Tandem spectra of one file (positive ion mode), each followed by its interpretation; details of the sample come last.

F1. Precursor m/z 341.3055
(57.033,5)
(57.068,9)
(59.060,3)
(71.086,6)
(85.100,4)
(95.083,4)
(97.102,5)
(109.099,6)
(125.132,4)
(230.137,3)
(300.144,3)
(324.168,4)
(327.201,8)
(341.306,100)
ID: Ion formula C21H41O3+; adduct and structure open. May be an in-source fragment. RT = 8.2 min

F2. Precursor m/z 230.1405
(66.034,41) (C4H4N+)
(82.064,25) (C5H8N+)
(104.050,15) (C7H6N+)
(107.061,77) (C6H7N2+)
(109.076,20) (C6H9N2+)
(124.087,92) (C6H10N3+)
(131.060,35) (C8H7N2+ (C4H9N3 lost))
(132.067,15)
(148.087,86) (C8H10N3+ (C4H6N2 lost))
(149.086,37)
(172.086,46) (C10H10N3+ (C2H6N2 lost))
(189.113,100) (C10H13N4+ (C2H3N lost))
(213.112,33)
(230.141,14) (precursor)
ID: Best ion formula, uncertain: C12H16N5+. RT = 9.2 min

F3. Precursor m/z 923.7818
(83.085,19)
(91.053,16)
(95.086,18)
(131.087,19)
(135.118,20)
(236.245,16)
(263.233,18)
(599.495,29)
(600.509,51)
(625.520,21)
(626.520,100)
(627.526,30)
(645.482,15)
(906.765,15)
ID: Fragments with one fitting formula: 95.086 C7H11+, 83.085 C6H11+. RT = 9.8 min

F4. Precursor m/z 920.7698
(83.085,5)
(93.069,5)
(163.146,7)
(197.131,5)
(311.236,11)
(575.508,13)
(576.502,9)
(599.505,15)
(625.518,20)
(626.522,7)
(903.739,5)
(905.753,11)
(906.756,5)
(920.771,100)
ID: Ion formula C59H102NO6+; adduct and structure open. RT = 9.9 min

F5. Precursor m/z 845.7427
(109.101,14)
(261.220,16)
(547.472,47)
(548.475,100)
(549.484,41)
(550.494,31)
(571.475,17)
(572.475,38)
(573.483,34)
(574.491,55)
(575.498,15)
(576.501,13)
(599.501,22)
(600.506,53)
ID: Best ion formula, uncertain: C53H98NO6+. What was isolated is the M+1 isotope of that ion. RT = 9.7 min

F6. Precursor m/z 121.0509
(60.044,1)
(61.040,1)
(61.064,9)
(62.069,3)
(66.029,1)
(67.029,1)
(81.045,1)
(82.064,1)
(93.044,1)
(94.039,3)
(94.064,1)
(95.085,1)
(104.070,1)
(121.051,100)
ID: Best ion formula, uncertain: C5H5N4+. A better scan would help confirm this. RT = 8.7 min

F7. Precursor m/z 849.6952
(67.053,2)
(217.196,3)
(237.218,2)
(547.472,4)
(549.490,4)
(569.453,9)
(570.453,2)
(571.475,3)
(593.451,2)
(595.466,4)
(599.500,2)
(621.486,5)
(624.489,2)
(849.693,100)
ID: Best ion formula, uncertain: C53H94NaO6+. RT = 9.7 min

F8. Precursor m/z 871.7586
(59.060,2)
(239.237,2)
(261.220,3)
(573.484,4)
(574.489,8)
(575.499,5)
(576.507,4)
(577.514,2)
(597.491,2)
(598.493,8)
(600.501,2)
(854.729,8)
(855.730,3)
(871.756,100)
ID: Mass differences fit NH3 to 854.729. Fragments with one fitting formula: 59.060 C2H7N2+. RT = 9.8 min

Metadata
Method: lipidomics CSH positive MS/MS
Run type: pooled QC
Dataset: Metabolomics Workbench ST000354 - GNPS - Metabolite comparison of mouse gastric tissue and glands
Tags: Metabolomics Workbench, ST000354
Accession: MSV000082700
